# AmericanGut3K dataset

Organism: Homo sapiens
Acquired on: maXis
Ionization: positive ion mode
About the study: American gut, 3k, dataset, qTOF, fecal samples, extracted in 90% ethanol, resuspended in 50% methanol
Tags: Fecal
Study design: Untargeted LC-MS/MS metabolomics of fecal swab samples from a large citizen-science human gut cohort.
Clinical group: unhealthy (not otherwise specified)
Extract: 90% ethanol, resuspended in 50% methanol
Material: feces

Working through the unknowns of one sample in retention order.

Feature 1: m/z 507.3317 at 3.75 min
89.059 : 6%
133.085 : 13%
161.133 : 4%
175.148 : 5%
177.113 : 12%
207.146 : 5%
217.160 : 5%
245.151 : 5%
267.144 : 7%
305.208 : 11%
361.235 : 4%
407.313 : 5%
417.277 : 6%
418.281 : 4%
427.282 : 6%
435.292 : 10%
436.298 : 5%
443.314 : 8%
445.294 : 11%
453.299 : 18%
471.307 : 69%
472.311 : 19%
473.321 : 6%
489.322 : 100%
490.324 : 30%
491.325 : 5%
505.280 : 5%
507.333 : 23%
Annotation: Ion formula probably C29H47O7+. A better scan would help confirm this.

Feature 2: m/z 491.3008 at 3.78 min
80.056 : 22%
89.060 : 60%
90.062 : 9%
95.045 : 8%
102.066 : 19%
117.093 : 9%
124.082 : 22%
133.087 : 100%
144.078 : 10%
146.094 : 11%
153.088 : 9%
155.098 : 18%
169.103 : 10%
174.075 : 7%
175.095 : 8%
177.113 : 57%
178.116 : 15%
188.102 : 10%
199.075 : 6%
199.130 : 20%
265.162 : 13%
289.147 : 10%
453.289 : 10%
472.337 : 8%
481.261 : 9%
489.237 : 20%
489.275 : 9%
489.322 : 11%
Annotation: Ion formula probably C28H43O7+. A better scan would help confirm this.
Assigned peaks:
199.075 = C13H11O2+
175.095 = C8H15O4+

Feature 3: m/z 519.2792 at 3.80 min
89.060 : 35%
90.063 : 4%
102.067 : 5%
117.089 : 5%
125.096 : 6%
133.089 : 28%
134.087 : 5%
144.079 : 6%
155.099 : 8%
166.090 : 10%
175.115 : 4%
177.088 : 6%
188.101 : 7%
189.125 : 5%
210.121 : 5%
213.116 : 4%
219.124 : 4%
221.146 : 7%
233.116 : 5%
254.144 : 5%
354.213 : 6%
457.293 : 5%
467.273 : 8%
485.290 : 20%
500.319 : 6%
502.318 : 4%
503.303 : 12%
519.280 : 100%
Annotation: Ion formula probably C25H43O11+. A better scan would help confirm this.

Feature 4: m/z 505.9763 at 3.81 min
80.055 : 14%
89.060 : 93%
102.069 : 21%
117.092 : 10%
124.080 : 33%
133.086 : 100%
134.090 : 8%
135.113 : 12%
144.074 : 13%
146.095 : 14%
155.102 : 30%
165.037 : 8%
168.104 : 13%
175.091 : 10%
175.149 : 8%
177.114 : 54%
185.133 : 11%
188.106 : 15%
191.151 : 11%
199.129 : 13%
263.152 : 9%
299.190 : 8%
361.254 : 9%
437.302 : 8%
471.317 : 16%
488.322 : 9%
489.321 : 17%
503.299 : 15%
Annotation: Small ions: 89.060 C4H9O2+. Possible markers: 89.060 (polyethylene glycol unit). No formula scored well. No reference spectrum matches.

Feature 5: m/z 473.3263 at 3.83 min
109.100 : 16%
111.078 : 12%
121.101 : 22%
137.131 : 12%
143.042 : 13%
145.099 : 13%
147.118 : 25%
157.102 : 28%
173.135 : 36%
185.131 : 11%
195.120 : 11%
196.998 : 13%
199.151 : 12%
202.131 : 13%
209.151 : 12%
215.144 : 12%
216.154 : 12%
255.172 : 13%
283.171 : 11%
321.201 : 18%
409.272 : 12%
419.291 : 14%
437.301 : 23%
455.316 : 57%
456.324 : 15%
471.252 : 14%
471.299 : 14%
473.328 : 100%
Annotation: Ion formula probably C29H45O5+.

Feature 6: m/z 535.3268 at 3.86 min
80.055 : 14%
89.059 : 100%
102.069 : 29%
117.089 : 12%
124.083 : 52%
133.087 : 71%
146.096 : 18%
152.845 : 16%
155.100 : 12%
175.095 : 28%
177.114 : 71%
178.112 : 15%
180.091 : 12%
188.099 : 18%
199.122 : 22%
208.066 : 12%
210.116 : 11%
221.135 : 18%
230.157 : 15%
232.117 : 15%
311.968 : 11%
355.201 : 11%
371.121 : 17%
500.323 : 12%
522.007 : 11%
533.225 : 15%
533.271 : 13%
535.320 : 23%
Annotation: Ion formula probably C30H47O8+. A better scan would help confirm this. Some main peaks are unassigned, so the spectrum may be mixed.

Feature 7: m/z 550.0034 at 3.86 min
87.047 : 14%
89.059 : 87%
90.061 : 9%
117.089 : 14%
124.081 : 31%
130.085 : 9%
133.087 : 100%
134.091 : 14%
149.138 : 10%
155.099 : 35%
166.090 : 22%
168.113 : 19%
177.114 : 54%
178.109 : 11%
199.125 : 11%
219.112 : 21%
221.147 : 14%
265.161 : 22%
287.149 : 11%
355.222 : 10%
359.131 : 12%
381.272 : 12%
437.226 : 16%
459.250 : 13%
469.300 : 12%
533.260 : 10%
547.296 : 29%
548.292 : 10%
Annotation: Small ions: 168.113 C8H14N3O+, 89.059 C4H9O2+. Possible markers: 89.059 (polyethylene glycol unit). No formula scored well. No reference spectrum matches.

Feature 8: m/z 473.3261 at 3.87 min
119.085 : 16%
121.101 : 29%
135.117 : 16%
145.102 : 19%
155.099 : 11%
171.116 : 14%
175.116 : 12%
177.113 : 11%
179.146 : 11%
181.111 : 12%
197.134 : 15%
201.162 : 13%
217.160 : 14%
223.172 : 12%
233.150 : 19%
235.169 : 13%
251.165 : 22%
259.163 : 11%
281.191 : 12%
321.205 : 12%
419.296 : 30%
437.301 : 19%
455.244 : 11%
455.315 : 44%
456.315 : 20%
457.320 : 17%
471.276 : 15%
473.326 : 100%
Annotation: Ion formula probably C29H45O5+.
